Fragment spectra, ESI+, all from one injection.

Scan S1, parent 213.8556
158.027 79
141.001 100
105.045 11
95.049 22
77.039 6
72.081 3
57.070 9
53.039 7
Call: No annotation. The spectrum may be mixed. Eluted at 6.2 min. CE 30.

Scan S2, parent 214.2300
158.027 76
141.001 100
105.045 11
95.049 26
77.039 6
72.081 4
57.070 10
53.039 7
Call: Small ions: 57.070 C4H9+. Eluted at 5.6 min. CE 30.

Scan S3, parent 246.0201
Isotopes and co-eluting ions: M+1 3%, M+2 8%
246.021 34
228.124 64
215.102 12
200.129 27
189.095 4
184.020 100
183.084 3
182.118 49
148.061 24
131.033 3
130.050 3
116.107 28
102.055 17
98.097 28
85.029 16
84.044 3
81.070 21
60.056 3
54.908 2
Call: Small ions: 85.029 C4H5O2+. Eluted at 7.4 min. CE 30.

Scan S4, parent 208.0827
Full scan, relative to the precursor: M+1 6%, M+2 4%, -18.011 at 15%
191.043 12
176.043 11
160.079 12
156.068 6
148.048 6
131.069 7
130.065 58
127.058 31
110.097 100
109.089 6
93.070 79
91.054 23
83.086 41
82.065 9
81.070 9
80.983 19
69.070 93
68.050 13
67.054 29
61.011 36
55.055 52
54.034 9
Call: C8H18NOS2+; most likely C8H17NOS2 as [M+H]+. No structure assigned. Eluted at 5.1 min. CE 30.
Ranked candidates for C8H17NOS2 [M+H]+: N-hydroxy-7-methylsulfanylheptanethioamide, CSCCCCCCC(S)=NO (in silico), p=7%; CSCCCCCCC(=N)SO (in silico), p=5%; something else, p=88%

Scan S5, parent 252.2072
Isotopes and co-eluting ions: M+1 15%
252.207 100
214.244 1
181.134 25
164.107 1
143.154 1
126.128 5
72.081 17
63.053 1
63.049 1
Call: C14H26N3O+; most likely C14H25N3O as [M+H]+. No structure assigned. Eluted at 7.2 min. CE 30.

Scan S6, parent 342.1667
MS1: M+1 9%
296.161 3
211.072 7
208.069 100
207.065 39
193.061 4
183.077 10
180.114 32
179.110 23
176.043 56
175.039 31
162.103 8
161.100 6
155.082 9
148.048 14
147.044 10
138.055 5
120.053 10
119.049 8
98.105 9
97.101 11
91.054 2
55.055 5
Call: Formula candidates: C15H24N3O6+, score 0.56. Top candidate: [M+H]+ of C15H23N3O6. Assuming C15H24N3O6+: assigned ions: 207.065 C11H11O4+, 180.114 C9H14N3O+. Mass differences fit C6H10O5 to 180.114. Eluted at 5.5 min. CE 30.

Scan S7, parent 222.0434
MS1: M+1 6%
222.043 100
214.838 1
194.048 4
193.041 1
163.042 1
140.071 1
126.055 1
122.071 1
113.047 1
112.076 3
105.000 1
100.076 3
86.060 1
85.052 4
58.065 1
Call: Mass differences fit CO to 194.048. Small ions: 140.071 C7H10NO2+, 126.055 C6H8NO2+, 122.071 C6H8N3+, 112.076 C6H10NO+, 100.076 C5H10NO+, 86.060 C4H8NO+, 58.065 C3H8N+. Eluted at 6.6 min. CE 30.

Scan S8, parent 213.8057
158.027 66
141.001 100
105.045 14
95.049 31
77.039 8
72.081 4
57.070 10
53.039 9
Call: No confident match or formula. Eluted at 5.0 min. CE 30.

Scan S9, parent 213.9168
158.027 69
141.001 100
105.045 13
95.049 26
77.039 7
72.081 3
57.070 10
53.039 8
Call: Unassigned. The spectrum may be mixed. Eluted at 6.3 min. CE 30.

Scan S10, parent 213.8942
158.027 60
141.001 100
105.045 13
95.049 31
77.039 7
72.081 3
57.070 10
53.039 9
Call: Unassigned. The spectrum may be mixed. Eluted at 6.3 min. CE 30.

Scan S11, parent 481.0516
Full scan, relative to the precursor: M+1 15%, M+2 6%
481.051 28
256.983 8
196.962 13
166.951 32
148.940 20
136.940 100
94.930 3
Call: Reads as inorganic or metal-containing ion. Eluted at 6.8 min. CE 30.

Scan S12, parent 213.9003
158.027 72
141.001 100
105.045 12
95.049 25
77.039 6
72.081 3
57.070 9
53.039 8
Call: Unknown. The spectrum may be mixed. Eluted at 8.5 min. CE 30.

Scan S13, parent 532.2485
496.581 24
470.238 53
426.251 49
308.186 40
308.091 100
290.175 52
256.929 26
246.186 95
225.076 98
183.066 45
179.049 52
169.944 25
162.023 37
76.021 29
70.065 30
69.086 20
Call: Formula candidates: C27H38N3O6S+, score 0.20. Small ions: 70.065 C4H8N+. Possible markers: 70.065 (proline immonium). Eluted at 8.6 min. CE 30.

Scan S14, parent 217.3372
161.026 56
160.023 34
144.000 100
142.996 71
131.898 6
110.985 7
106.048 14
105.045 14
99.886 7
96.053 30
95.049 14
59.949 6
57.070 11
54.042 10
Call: Unknown. Eluted at 6.2 min. CE 30.

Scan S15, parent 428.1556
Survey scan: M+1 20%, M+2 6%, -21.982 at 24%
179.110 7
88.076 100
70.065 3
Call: Small ions: 88.076 C4H10NO+. Eluted at 5.5 min. CE 30.

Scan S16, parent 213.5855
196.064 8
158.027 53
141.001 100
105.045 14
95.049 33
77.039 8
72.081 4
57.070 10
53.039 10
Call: Unassigned. Eluted at 6.2 min. CE 30.

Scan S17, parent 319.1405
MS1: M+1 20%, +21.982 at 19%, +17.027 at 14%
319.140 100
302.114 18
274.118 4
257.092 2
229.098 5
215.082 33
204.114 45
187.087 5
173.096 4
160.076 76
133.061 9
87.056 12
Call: Fragment formulas: 302.114 C15H16N3O4+, 215.082 C12H11N2O2+, 204.114 C11H14N3O+, 160.076 C10H10NO+, 133.061 C4H9N2O3+, 87.056 C3H7N2O+. Ion formula probably C15H19N4O4+. Eluted at 6.6 min. CE 30.

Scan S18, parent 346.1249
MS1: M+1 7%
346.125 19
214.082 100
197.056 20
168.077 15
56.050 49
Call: Main product ions: 214.082 C8H12N3O4+, 56.050 C3H6N+. Tentatively 3-(3-amino-3-carboxypropyl)uridine, NC(CCn1c(=O)ccn(C2OC(CO)C(O)C2O)c1=O)C(=O)O (C13H19N3O8, [M+H]+). Eluted at 8.6 min. CE 30.
Ranked candidates for C13H19N3O8 [M+H]+: 3-(3-amino-3-carboxypropyl)uridine, NC(CCn1c(=O)ccn(C2OC(CO)C(O)C2O)c1=O)C(=O)O, p=66%; something else, p=34%

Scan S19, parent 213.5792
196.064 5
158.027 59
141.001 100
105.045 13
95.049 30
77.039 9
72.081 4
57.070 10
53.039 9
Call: Unknown. Eluted at 6.2 min. CE 30.

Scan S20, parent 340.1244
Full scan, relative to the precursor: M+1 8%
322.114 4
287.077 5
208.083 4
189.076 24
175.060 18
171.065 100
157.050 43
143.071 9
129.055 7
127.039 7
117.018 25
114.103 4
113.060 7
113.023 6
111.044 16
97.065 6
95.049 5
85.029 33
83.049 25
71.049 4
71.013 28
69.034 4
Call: Fragment formulas: 171.065 C8H11O4+, 157.050 C7H9O4+, 117.018 C4H5O4+, 85.029 C4H5O2+, 83.049 C5H7O+, 71.013 C3H3O2+. C12H22NO10+; most likely C12H18O10 as [M+NH4]+. No structure assigned. Eluted at 8.2 min. CE 30.
Ranked candidates for C12H18O10 [M+NH4]+: Lepidimoic acid, CC1OC(O)C(OC2OC(C(=O)O)=CC(O)C2O)C(O)C1O, p=17%; CC(O)C(O)C(O)C(C=O)OC1OC(C(=O)O)=CC(O)C1O, p=3%; something else, p=80%

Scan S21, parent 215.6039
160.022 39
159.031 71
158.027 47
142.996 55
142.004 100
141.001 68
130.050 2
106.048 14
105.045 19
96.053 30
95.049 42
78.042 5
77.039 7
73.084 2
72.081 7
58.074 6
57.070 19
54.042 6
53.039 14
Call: Not annotated. The spectrum may be mixed. Eluted at 8.5 min. CE 30.

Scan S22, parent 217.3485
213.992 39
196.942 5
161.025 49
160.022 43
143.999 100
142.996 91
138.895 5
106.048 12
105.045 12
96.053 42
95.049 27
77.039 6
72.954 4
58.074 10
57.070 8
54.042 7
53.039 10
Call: No annotation. Eluted at 6.2 min. CE 30.

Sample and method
Source: Arabidopsis thaliana
Instrument: Thermo Q Exactive HF hybrid Orbitrap
Sample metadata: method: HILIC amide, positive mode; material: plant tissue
Dataset: Arabidopsis Nit1 knockout metabolomics
Accession: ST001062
